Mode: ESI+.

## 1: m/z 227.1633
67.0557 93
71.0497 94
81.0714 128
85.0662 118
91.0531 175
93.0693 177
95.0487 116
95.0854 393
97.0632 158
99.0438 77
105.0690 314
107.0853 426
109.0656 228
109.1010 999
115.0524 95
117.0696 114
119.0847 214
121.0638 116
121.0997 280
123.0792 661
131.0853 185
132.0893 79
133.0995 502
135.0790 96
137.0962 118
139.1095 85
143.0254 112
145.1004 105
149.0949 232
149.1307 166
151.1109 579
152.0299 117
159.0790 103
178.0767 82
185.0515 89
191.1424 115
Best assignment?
C13H23O3+; most likely C13H22O3 as [M+H]+. No structure assigned. RT = 3.2 min.
Peak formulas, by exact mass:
m/z 91.0531 C7H7+ loss of C6H16O3
m/z 93.0693 C7H9+ loss of C6H14O3
m/z 95.0487 C6H7O+ loss of C7H16O2
m/z 95.0854 C7H11+ loss of C6H12O3
m/z 97.0632 C6H9O+ loss of C7H14O2
m/z 99.0438 C5H7O2+ loss of C8H16O
m/z 105.0690 C8H9+ loss of C5H14O3
m/z 107.0853 C8H11+ loss of C5H12O3
m/z 109.1010 C8H13+ loss of C5H10O3
m/z 117.0696 C9H9+ loss of C4H14O3
m/z 119.0847 C9H11+ loss of C4H12O3
m/z 121.0638 C8H9O+ loss of C5H14O2
m/z 123.0792 C8H11O+ loss of C5H12O2
m/z 131.0853 C10H11+ loss of C3H12O3
m/z 137.0962 C9H13O+ loss of C4H10O2
m/z 149.0949 C10H13O+ loss of C3H10O2
m/z 149.1307 C11H17+ loss of C2H6O3
m/z 151.1109 C10H15O+ loss of C3H8O2
m/z 191.1424 C13H19O+ loss of 2 H2O

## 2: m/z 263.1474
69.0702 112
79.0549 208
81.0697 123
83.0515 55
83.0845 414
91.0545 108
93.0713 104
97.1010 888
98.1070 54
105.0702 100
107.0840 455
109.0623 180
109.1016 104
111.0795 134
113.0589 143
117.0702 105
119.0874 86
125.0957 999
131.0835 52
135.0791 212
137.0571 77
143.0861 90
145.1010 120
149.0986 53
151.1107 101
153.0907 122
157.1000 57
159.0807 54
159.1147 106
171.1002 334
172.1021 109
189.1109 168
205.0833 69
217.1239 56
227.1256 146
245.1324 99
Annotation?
Probably MG 9:1;O2, C12H22O6, as [M+H]+. RT = 3.2 min.
Peak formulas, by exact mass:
m/z 69.0702 C5H9+ loss of C7H14O6
m/z 81.0697 C6H9+ loss of C6H14O6
m/z 83.0845 C6H11+ loss of C6H12O6
m/z 91.0545 C7H7+ loss of C5H16O6
m/z 97.1010 C7H13+ loss of C5H10O6
m/z 105.0702 C8H9+ loss of C4H14O6
m/z 107.0840 C8H11+ loss of C4H12O6
m/z 111.0795 C7H11O+ loss of C5H12O5
m/z 113.0589 C6H9O2+ loss of C6H14O4
m/z 125.0957 C8H13O+ loss of C4H10O5
m/z 135.0791 C9H11O+ loss of C3H12O5
m/z 151.1107 C10H15O+ loss of C2H8O5
m/z 153.0907 C9H13O2+ loss of C3H10O4
m/z 171.1002 C9H15O3+ loss of C3H8O3
m/z 189.1109 C9H17O4+ loss of C3H6O2
m/z 227.1256 C12H19O4+ loss of 2 H2O

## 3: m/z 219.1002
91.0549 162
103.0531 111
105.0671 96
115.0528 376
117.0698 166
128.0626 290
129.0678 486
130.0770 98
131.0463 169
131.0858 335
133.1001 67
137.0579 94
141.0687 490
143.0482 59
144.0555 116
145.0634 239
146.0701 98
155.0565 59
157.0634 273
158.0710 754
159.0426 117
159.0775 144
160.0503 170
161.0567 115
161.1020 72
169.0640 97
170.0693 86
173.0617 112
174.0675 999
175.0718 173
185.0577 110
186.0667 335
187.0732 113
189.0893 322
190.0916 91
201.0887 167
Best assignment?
The ion is C13H15O3+. RT = 3.2 min.
Peak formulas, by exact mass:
m/z 103.0531 C8H7+ loss of C5H8O3
m/z 115.0528 C9H7+ loss of C4H8O3
m/z 117.0698 C9H9+ loss of C4H6O3
m/z 137.0579 C8H9O2+ loss of C5H6O
m/z 141.0687 C11H9+ loss of C2H6O3
m/z 143.0482 C10H7O+ loss of C3H8O2
m/z 144.0555 C10H8O+•
m/z 145.0634 C10H9O+ loss of C3H6O2
m/z 157.0634 C11H9O+ loss of C2H6O2
m/z 158.0710 C11H10O+•
m/z 159.0426 C10H7O2+ loss of C3H8O
m/z 160.0503 C10H8O2+•
m/z 169.0640 C12H9O+ loss of CH6O2
m/z 185.0577 C12H9O2+ loss of CH6O
m/z 186.0667 C12H10O2+•
m/z 187.0732 C12H11O2+ loss of CH4O
m/z 189.0893 C12H13O2+ loss of CH2O

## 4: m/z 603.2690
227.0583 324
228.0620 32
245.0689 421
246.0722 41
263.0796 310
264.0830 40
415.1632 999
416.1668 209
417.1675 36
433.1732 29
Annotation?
Candidate ion formulas, none certain: C34H39N2O8+ (97% of fragment height). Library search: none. RT = 3.3 min

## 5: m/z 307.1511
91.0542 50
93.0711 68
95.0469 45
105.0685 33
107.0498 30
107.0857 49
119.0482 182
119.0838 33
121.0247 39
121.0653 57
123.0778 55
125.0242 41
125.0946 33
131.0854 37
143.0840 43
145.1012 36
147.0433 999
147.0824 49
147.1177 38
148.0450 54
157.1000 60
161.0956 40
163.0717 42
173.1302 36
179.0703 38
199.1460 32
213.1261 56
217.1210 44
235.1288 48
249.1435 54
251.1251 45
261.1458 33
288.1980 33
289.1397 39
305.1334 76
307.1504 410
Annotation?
Ion formula probably C15H24NaO5+. RT = 3.4 min.
Peak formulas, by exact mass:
m/z 91.0542 C7H7+
m/z 95.0469 C4H8NaO+
m/z 107.0857 C8H11+
m/z 119.0482 C8H7O+ loss of C7H17NaO4
m/z 123.0778 C6H12NaO+ loss of C9H12O4
m/z 143.0840 C11H11+ loss of C4H13NaO5
m/z 147.0433 C9H7O2+ loss of C6H17NaO3
m/z 157.1000 C12H13+ loss of C3H11NaO5
m/z 163.0717 C8H12NaO2+ loss of C7H12O3
m/z 213.1261 C15H17O+ loss of H7NaO4
m/z 217.1210 C14H17O2+ loss of CH7NaO3
m/z 235.1288 C12H20NaO3+ loss of C3H4O2
m/z 249.1435 C13H22NaO3+ loss of C2H2O2
m/z 307.1504 C15H24NaO5+ (precursor)

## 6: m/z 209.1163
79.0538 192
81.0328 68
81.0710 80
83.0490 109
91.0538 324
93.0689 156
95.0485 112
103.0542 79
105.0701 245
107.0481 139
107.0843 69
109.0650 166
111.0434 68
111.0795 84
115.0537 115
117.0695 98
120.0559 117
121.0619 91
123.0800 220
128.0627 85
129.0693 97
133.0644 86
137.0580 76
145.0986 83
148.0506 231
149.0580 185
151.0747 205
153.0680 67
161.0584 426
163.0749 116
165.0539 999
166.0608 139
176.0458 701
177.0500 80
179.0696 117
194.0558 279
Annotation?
C12H17O3+; most likely C12H16O3 as [M+H]+. No structure assigned. RT = 3.4 min.
Possible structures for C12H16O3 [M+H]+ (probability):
Isoelemicin, CC=Cc1cc(OC)c(OC)c(OC)c1 0.15
not listed 0.85
Peak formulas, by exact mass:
m/z 79.0538 C6H7+ loss of C6H10O3
m/z 81.0328 C5H5O+ loss of C7H12O2
m/z 83.0490 C5H7O+ loss of C7H10O2
m/z 91.0538 C7H7+ loss of C5H10O3
m/z 93.0689 C7H9+ loss of C5H8O3
m/z 95.0485 C6H7O+ loss of C6H10O2
m/z 103.0542 C8H7+ loss of C4H10O3
m/z 105.0701 C8H9+ loss of C4H8O3
m/z 107.0481 C7H7O+ loss of C5H10O2
m/z 107.0843 C8H11+ loss of C4H6O3
m/z 109.0650 C7H9O+ loss of C5H8O2
m/z 111.0434 C6H7O2+ loss of C6H10O
m/z 111.0795 C7H11O+ loss of C5H6O2
m/z 115.0537 C9H7+ loss of C3H10O3
m/z 117.0695 C9H9+ loss of C3H8O3
m/z 120.0559 C8H8O+•
m/z 123.0800 C8H11O+ loss of C4H6O2
m/z 129.0693 C10H9+ loss of C2H8O3
m/z 133.0644 C9H9O+ loss of C3H8O2
m/z 137.0580 C8H9O2+ loss of C4H8O
m/z 148.0506 C9H8O2+•
m/z 149.0580 C9H9O2+ loss of C3H8O
m/z 151.0747 C9H11O2+ loss of C3H6O
m/z 161.0584 C10H9O2+ loss of C2H8O
m/z 163.0749 C10H11O2+ loss of C2H6O
m/z 165.0539 C9H9O3+ loss of C3H8
m/z 166.0608 C9H10O3+•
m/z 179.0696 C10H11O3+ loss of C2H6

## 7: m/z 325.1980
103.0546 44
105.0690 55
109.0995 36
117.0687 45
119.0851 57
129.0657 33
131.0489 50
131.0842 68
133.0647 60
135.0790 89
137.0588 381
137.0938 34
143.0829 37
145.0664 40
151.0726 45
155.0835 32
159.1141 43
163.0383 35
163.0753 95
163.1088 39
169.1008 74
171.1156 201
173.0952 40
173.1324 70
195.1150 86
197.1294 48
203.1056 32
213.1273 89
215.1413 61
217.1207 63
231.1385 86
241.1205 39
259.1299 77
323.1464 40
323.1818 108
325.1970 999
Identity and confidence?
Low-mass fragments fit 171.1156 C13H15+, 169.1008 C13H13+, 131.0842 C10H11+, 119.0851 C9H11+, 117.0687 C9H9+, 105.0690 C8H9+. No confident formula. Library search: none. RT = 3.5 min

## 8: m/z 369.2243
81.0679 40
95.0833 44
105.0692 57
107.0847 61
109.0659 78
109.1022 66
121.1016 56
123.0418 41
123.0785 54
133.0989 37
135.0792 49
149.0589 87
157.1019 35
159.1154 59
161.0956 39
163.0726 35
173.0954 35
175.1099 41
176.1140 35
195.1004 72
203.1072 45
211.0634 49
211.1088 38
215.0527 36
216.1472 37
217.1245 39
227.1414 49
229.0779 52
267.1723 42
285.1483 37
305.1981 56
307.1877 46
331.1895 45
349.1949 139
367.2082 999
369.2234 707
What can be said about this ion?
Low-mass fragments fit 159.1154 C12H15+, 107.0847 C8H11+, 105.0692 C8H9+. No confident formula. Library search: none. RT = 3.5 min

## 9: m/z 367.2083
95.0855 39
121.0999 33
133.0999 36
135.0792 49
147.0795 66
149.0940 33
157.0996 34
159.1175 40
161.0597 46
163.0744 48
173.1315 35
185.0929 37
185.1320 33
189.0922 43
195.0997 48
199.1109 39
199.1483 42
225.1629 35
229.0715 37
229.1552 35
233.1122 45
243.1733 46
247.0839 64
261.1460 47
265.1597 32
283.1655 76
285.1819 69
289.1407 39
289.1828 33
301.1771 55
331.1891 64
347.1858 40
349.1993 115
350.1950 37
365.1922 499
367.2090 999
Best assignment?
Ion formula probably C18H32NaO6+. RT = 3.6 min

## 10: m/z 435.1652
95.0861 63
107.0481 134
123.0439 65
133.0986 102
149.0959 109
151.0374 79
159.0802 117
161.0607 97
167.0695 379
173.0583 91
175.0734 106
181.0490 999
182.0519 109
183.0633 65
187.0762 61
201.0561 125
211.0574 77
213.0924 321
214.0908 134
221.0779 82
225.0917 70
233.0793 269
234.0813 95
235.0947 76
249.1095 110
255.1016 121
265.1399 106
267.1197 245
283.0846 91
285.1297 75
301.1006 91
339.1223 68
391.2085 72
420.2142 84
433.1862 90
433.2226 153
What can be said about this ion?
Precursor loses C6H12O6 to 255.1016. Low-mass fragments fit 167.0695 C9H11O3+. No confident formula. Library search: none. RT = 3.6 min

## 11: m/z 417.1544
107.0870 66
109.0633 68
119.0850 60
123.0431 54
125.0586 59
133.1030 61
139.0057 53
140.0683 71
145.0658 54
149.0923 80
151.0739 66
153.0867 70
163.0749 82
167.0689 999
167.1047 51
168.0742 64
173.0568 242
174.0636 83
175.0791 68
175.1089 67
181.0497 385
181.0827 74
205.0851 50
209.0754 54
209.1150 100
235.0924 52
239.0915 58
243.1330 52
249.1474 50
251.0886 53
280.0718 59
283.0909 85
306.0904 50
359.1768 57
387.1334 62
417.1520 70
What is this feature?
Low-mass fragments fit 119.0850 C9H11+. No confident formula. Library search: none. RT = 3.6 min

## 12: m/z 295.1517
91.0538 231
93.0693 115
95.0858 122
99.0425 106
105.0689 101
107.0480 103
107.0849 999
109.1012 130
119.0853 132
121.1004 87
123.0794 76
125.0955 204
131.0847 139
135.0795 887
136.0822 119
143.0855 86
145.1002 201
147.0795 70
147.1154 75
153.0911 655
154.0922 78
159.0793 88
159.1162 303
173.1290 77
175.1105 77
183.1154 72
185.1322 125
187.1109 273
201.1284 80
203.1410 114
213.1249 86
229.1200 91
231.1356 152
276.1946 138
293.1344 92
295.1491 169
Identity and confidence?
Precursor loses CH2O2 + H2O to 231.1356. Low-mass fragments fit 159.1162 C12H15+, 147.1154 C11H15+, 135.0795 C9H11O+, 131.0847 C10H11+, 125.0955 C8H13O+, 123.0794 C8H11O+, 119.0853 C9H11+, 109.1012 C8H13+, 107.0849 C8H11+, 105.0689 C8H9+, 93.0693 C7H9+, 91.0538 C7H7+. No confident formula. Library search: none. RT = 3.6 min

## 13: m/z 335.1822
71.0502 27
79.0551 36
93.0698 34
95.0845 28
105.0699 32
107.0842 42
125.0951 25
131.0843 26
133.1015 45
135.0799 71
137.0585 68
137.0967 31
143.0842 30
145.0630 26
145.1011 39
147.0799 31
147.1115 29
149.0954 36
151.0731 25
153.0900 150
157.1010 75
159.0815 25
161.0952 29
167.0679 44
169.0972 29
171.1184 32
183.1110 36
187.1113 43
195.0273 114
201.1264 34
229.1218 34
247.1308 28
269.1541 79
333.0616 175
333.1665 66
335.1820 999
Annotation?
Ion formula probably C17H28NaO5+. The call may need more than this one scan. RT = 3.7 min.
Peak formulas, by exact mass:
m/z 93.0698 C7H9+
m/z 95.0845 C7H11+
m/z 105.0699 C8H9+
m/z 107.0842 C8H11+
m/z 125.0951 C8H13O+
m/z 131.0843 C10H11+
m/z 135.0799 C9H11O+
m/z 137.0585 C8H9O2+ loss of C9H19NaO3
m/z 143.0842 C11H11+ loss of C6H17NaO5
m/z 145.0630 C10H9O+ loss of C7H19NaO4
m/z 147.0799 C10H11O+ loss of C7H17NaO4
m/z 149.0954 C10H13O+ loss of C7H15NaO4
m/z 153.0900 C9H13O2+ loss of C8H15NaO3
m/z 157.1010 C12H13+ loss of C5H15NaO5
m/z 161.0952 C11H13O+ loss of C6H15NaO4
m/z 201.1264 C14H17O+ loss of C3H11NaO4
m/z 229.1218 C15H17O2+ loss of C2H11NaO3
m/z 247.1308 C15H19O3+ loss of C2H9NaO2
m/z 335.1820 C17H28NaO5+ (precursor)

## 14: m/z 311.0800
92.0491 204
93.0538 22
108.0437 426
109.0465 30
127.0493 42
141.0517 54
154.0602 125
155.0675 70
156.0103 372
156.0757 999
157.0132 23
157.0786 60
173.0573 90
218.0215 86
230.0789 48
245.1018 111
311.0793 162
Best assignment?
Likely Sulfadimethoxine, COc1cc(NS(=O)(=O)c2ccc(N)cc2)nc(OC)n1 (C12H14N4O4S, [M+H]+). Likely class: Benzene and substituted derivatives. RT = 3.7 min.
Possible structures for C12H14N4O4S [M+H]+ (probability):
Sulfadimethoxine, COc1cc(NS(=O)(=O)c2ccc(N)cc2)nc(OC)n1 0.79
sulphamoprine, COc1cc(OC)nc(NS(=O)(=O)c2ccc(N)cc2)n1 0.09
Sulfadoxine, COc1ncnc(NS(=O)(=O)c2ccc(N)cc2)c1OC 0.05
not listed 0.07
Peak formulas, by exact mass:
m/z 92.0491 C6H6N+
m/z 108.0437 C6H6NO+
m/z 127.0493 C5H7N2O2+ loss of C7H8N2O2S
m/z 154.0602 C6H8N3O2+ loss of C6H7NO2S
m/z 156.0103 C6H6NO2S+ loss of C6H9N3O2
m/z 156.0757 C6H10N3O2+ loss of C6H5NO2S
m/z 218.0215 C6H8N3O4S+ loss of C6H7N
m/z 245.1018 C12H13N4O2+ loss of H2O2S
m/z 311.0793 C12H15N4O4S+ (precursor)

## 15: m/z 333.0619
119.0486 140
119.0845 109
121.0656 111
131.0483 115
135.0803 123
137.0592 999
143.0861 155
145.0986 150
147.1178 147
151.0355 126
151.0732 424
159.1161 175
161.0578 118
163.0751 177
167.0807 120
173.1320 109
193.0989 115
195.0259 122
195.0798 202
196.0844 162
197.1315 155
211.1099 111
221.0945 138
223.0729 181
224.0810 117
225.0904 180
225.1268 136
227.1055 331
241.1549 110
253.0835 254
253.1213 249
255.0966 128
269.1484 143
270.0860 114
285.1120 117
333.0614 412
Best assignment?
The ion is C12H14N4NaO4S+. This ion alone may not settle the call. RT = 3.7 min

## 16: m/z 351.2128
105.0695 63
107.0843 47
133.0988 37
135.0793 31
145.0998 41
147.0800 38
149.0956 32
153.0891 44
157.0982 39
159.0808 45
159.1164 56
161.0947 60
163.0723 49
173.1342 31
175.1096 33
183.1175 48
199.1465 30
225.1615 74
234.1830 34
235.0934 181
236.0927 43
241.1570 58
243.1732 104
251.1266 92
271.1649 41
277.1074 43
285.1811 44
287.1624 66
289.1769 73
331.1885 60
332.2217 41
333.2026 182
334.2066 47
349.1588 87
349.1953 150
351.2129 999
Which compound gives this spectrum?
Ion formula probably C18H32NaO5+. The call may need more than this one scan. RT = 3.7 min.
Peak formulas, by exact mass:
m/z 105.0695 C8H9+
m/z 107.0843 C8H11+
m/z 135.0793 C9H11O+
m/z 147.0800 C10H11O+
m/z 149.0956 C10H13O+
m/z 153.0891 C9H13O2+ loss of C9H19NaO3
m/z 159.1164 C12H15+ loss of C6H17NaO5
m/z 161.0947 C11H13O+ loss of C7H19NaO4
m/z 163.0723 C8H12NaO2+ loss of C10H20O3
m/z 199.1465 C15H19+ loss of C3H13NaO5
m/z 225.1615 C17H21+ loss of CH11NaO5
m/z 235.0934 C11H16NaO4+ loss of C7H16O
m/z 241.1570 C17H21O+ loss of CH11NaO4
m/z 243.1732 C17H23O+ loss of CH9NaO4
m/z 333.2026 C18H30NaO4+ loss of H2O
m/z 351.2129 C18H32NaO5+ (precursor)

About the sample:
Organism or sample type: Mus musculus
MS platform: maXis
Preparation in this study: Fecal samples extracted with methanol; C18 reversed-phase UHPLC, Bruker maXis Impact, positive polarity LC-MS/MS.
Extract: methanol
Method: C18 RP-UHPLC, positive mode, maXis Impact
Material: feces
Dataset: SEED Mouse Fecal
